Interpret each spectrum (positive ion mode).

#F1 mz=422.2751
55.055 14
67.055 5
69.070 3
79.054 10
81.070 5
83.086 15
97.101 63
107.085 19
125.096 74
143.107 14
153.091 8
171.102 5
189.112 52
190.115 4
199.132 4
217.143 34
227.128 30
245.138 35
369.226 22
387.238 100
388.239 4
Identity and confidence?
Tentative composition C20H40NO8+. Elutes at 4.4 min.
Assigned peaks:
  m/z 55.055 C4H7+
  m/z 67.055 C5H7+
  m/z 79.054 C6H7+
  m/z 81.070 C6H9+
  m/z 83.086 C6H11+
  m/z 97.101 C7H13+
  m/z 107.085 C8H11+
  m/z 125.096 C8H13O+
  m/z 143.107 C8H15O2+
  m/z 153.091 C9H13O2+
  m/z 171.102 C9H15O3+
  m/z 189.112 C9H17O4+
  m/z 217.143 C11H21O4+
  m/z 227.128 C12H19O4+ (loss of C8H21NO4)
  m/z 245.138 C12H21O5+ (loss of C8H19NO3)
  m/z 369.226 C20H33O6+ (loss of 2 H2O + NH3)
  m/z 387.238 C20H35O7+ (loss of H2O + NH3)

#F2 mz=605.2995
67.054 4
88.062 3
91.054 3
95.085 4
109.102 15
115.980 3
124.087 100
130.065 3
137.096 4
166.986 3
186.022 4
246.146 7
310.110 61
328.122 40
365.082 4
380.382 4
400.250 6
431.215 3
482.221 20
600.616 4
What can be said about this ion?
Tentative composition C28H46NO13+. The selected precursor is its M+1 isotope peak. Elutes at 5.1 min.

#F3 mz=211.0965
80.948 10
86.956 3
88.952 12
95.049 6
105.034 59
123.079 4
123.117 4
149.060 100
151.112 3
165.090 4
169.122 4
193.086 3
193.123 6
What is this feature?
Tentatively 2-(2-Hydroxyethoxy)ethyl benzoate, O=C(OCCOCCO)c1ccccc1 or a related isomer (C11H14O4, [M+H]+). Likely class: Benzene and substituted derivatives. Estimated probability 0.52. Elutes at 4.5 min.
Structure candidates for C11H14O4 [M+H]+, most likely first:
  2-(2-Hydroxyethoxy)ethyl benzoate, O=C(OCCOCCO)c1ccccc1, p=0.47
  other, p=0.53
Assigned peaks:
  m/z 95.049 C6H7O+ (loss of C5H8O3)
  m/z 105.034 C7H5O+ (loss of C4H10O3)
  m/z 123.117 C9H15+ (loss of C2O4)
  m/z 149.060 C9H9O2+ (loss of C2H6O2)

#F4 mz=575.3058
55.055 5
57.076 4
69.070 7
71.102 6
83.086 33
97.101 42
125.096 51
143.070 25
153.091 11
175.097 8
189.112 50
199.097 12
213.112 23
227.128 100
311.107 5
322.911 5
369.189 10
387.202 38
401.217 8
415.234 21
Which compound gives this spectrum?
Tentative composition C28H47O12+. Elutes at 5.2 min.
Assigned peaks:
  m/z 55.055 C4H7+
  m/z 69.070 C5H9+
  m/z 83.086 C6H11+
  m/z 97.101 C7H13+
  m/z 125.096 C8H13O+
  m/z 143.070 C7H11O3+
  m/z 153.091 C9H13O2+
  m/z 175.097 C8H15O4+
  m/z 189.112 C9H17O4+
  m/z 199.097 C10H15O4+
  m/z 213.112 C11H17O4+
  m/z 227.128 C12H19O4+
  m/z 311.107 C22H15O2+
  m/z 387.202 C19H31O8+ (loss of C9H16O4)
  m/z 401.217 C20H33O8+ (loss of C8H14O4)
  m/z 415.234 C21H35O8+ (loss of C7H12O4)

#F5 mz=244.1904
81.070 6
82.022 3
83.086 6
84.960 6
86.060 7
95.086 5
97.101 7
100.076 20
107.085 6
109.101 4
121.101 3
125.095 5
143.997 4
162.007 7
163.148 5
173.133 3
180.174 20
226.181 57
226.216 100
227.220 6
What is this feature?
C13H26NO3+; most likely C13H25NO3 as [M+H]+. No structure assigned. Elutes at 4.4 min.

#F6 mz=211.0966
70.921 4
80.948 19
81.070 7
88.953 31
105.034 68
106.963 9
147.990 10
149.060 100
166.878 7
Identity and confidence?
Likely 2-(2-Hydroxyethoxy)ethyl benzoate, O=C(OCCOCCO)c1ccccc1 (C11H14O4, [M+H]+). Likely class: Benzene and substituted derivatives. This scan alone may not settle the call. Estimated probability 0.71. Elutes at 5.0 min.
Structure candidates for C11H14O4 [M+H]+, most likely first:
  2-(2-Hydroxyethoxy)ethyl benzoate, O=C(OCCOCCO)c1ccccc1, p=0.71
  other, p=0.29
Assigned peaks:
  m/z 81.070 C6H9+ (loss of C5H6O4)
  m/z 105.034 C7H5O+ benzoyl
  m/z 149.060 C9H9O2+ (loss of C2H6O2)

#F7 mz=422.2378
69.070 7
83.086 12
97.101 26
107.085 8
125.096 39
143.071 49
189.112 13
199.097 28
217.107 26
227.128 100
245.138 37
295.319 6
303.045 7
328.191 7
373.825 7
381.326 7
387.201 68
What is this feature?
Tentative composition C19H36NO9+. Elutes at 4.1 min.
Assigned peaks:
  m/z 69.070 C5H9+
  m/z 83.086 C6H11+
  m/z 97.101 C7H13+
  m/z 107.085 C8H11+
  m/z 125.096 C8H13O+
  m/z 143.071 C7H11O3+
  m/z 189.112 C9H17O4+
  m/z 199.097 C10H15O4+
  m/z 217.107 C10H17O5+
  m/z 227.128 C12H19O4+ (loss of C7H17NO5)
  m/z 245.138 C12H21O5+ (loss of C7H15NO4)
  m/z 387.201 C19H31O8+ (loss of H2O + NH3)

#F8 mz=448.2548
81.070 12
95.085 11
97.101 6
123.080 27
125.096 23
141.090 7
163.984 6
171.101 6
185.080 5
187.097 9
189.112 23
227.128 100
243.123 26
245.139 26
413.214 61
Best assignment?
Tentative composition C21H38NO9+. Elutes at 4.4 min.
Assigned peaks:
  m/z 81.070 C6H9+
  m/z 95.085 C7H11+
  m/z 97.101 C7H13+
  m/z 123.080 C8H11O+
  m/z 125.096 C8H13O+
  m/z 141.090 C8H13O2+
  m/z 171.101 C9H15O3+
  m/z 187.097 C9H15O4+
  m/z 189.112 C9H17O4+
  m/z 227.128 C12H19O4+
  m/z 243.123 C12H19O5+
  m/z 245.139 C12H21O5+

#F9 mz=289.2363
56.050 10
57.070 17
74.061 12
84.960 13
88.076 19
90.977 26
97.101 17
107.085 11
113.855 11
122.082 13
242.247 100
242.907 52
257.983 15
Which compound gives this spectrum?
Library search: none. No confident formula. Small ions: 97.101 C7H13+, 88.076 C4H10NO+, 74.061 C3H8NO+, 57.070 C4H9+. Elutes at 5.0 min.

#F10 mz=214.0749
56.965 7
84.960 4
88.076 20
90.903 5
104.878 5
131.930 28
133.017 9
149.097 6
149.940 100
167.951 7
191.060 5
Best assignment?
Probably not a sample metabolite as such: calcium adduct ion, CaC8H16NO3+. This scan alone may not settle the call. Estimated probability 0.79. Elutes at 4.1 min.

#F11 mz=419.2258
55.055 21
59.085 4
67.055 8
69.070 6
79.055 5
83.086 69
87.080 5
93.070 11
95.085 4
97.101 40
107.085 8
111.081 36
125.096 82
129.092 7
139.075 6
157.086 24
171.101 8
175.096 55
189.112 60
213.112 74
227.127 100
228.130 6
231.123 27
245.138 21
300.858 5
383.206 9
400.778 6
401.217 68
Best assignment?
Tentative composition C20H35O9+. Elutes at 4.4 min.
Assigned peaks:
  m/z 55.055 C4H7+
  m/z 67.055 C5H7+
  m/z 69.070 C5H9+
  m/z 79.055 C6H7+
  m/z 83.086 C6H11+
  m/z 87.080 C5H11O+
  m/z 93.070 C7H9+
  m/z 95.085 C7H11+
  m/z 97.101 C7H13+
  m/z 107.085 C8H11+
  m/z 111.081 C7H11O+
  m/z 125.096 C8H13O+
  m/z 129.092 C7H13O2+
  m/z 139.075 C8H11O2+
  m/z 157.086 C8H13O3+
  m/z 171.101 C9H15O3+
  m/z 175.096 C8H15O4+
  m/z 189.112 C9H17O4+
  m/z 213.112 C11H17O4+
  m/z 227.127 C12H19O4+ (loss of C8H16O5)
  m/z 231.123 C11H19O5+ (loss of C9H16O4)
  m/z 245.138 C12H21O5+ (loss of C8H14O4)
  m/z 383.206 C20H31O7+ (loss of 2 H2O)
  m/z 401.217 C20H33O8+ (loss of H2O)

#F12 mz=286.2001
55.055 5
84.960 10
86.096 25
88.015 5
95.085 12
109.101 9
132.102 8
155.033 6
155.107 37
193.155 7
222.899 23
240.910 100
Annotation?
Tentative composition C15H28NO4+. This scan alone may not settle the call. Some main peaks are unassigned, so the spectrum may be mixed. Elutes at 4.7 min.

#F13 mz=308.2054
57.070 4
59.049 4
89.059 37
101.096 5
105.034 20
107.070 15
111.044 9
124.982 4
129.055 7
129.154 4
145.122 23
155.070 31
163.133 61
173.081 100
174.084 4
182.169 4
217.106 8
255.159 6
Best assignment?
Composition C14H30NO6+; not identified further. Estimated probability 1.00. Elutes at 4.3 min.
Assigned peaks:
  m/z 57.070 C4H9+
  m/z 59.049 C3H7O+
  m/z 89.059 C4H9O2+
  m/z 101.096 C6H13O+
  m/z 105.034 C7H5O+
  m/z 107.070 C4H11O3+
  m/z 111.044 C6H7O2+ (loss of C8H23NO4)
  m/z 129.055 C6H9O3+ (loss of C8H21NO3)
  m/z 145.122 C8H17O2+ (loss of C6H13NO4)
  m/z 155.070 C8H11O3+ (loss of C6H19NO3)
  m/z 163.133 C8H19O3+ (loss of C6H11NO3)
  m/z 255.159 C14H23O4+ (loss of 2 H2O + NH3)

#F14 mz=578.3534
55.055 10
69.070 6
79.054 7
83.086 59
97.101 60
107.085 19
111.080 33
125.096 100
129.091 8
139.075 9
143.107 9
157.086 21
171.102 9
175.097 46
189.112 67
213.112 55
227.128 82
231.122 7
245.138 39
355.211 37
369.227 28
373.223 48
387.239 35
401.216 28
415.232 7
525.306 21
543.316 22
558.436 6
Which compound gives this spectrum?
Tentative composition C28H52NO11+. Elutes at 5.3 min.
Assigned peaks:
  m/z 55.055 C4H7+
  m/z 69.070 C5H9+
  m/z 79.054 C6H7+
  m/z 83.086 C6H11+
  m/z 97.101 C7H13+
  m/z 107.085 C8H11+
  m/z 111.080 C7H11O+
  m/z 125.096 C8H13O+
  m/z 129.091 C7H13O2+
  m/z 139.075 C8H11O2+
  m/z 143.107 C8H15O2+
  m/z 157.086 C8H13O3+
  m/z 171.102 C9H15O3+
  m/z 175.097 C8H15O4+
  m/z 189.112 C9H17O4+
  m/z 213.112 C11H17O4+
  m/z 227.128 C12H19O4+
  m/z 231.122 C11H19O5+
  m/z 245.138 C12H21O5+
  m/z 355.211 C19H31O6+
  m/z 369.227 C20H33O6+
  m/z 373.223 C19H33O7+
  m/z 387.239 C20H35O7+ (loss of C8H17NO4)
  m/z 401.216 C20H33O8+ (loss of C8H19NO3)
  m/z 415.232 C21H35O8+ (loss of C7H17NO3)
  m/z 525.306 C28H45O9+ (loss of 2 H2O + NH3)
  m/z 543.316 C28H47O10+ (loss of H2O + NH3)

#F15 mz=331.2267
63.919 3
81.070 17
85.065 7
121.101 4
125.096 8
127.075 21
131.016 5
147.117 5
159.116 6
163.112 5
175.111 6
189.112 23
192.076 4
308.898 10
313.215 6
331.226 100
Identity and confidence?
Composition C21H31O3+; not identified further. Estimated probability 0.94. Elutes at 4.6 min.
Structure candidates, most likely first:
  CC(=O)C1CCC2C3CCC4=CC(=O)CCC4(C)C3(O)CCC12C as [M+H]+, p=0.15
  CC(=O)C1CCC2C1(C)CCC1C3(C)CCC(=O)C=C3CCC12O as [M+H]+, p=0.13
  CC12CCC(O)CC1CCC1C2C(O)CC2(C)C1CCC2(O)C(=O)CO as [M+H-2H2O]+, p=0.10
  other, p=0.62
Assigned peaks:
  m/z 81.070 C6H9+
  m/z 85.065 C5H9O+
  m/z 121.101 C9H13+
  m/z 125.096 C8H13O+
  m/z 127.075 C7H11O2+
  m/z 147.117 C11H15+ (loss of C10H16O3)
  m/z 159.116 C12H15+ (loss of C9H16O3)
  m/z 163.112 C11H15O+ (loss of C10H16O2)
  m/z 175.111 C12H15O+ (loss of C9H16O2)
  m/z 313.215 C21H29O2+ (loss of H2O)
  m/z 331.226 C21H31O3+ (precursor)

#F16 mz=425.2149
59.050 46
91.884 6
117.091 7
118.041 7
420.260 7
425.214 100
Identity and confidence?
C20H34NaO8+; most likely C20H34O8 as [M+Na]+. No structure assigned. This scan alone may not settle the call. Estimated probability 0.83. Elutes at 4.1 min.
Assigned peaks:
  m/z 59.050 C3H7O+
  m/z 117.091 C6H13O2+
  m/z 118.041 C8H6O+•
  m/z 425.214 C20H34NaO8+ (precursor)

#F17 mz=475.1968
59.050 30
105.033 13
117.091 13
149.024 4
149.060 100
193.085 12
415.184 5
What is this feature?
C25H31O9+; most likely C25H30O9 as [M+H]+. No structure assigned. Likely class: Benzene and substituted derivatives. This scan alone may not settle the call. Estimated probability 0.73. Elutes at 5.4 min.
Assigned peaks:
  m/z 59.050 C3H7O+
  m/z 105.033 C7H5O+
  m/z 117.091 C6H13O2+
  m/z 149.060 C9H9O2+
  m/z 193.085 C11H13O3+

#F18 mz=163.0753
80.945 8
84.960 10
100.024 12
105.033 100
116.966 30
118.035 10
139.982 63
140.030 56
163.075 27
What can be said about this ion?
Composition C10H11O2+; not identified further. Elutes at 4.7 min.

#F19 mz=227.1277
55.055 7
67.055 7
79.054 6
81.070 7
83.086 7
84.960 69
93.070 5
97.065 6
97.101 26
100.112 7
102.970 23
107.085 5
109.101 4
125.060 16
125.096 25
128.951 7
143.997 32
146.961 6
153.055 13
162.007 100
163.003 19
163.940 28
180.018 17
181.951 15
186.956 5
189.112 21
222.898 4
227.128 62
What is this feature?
Tentative composition C12H19O4+. This scan alone may not settle the call. Some main peaks are unassigned, so the spectrum may be mixed. Elutes at 4.6 min.

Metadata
Acquired on: Q Exactive
Study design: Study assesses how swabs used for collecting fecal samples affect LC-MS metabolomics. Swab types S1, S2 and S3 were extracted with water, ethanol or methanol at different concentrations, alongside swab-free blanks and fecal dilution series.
Run type: blank
Method: C18 RP-UHPLC Q Exactive positive
Data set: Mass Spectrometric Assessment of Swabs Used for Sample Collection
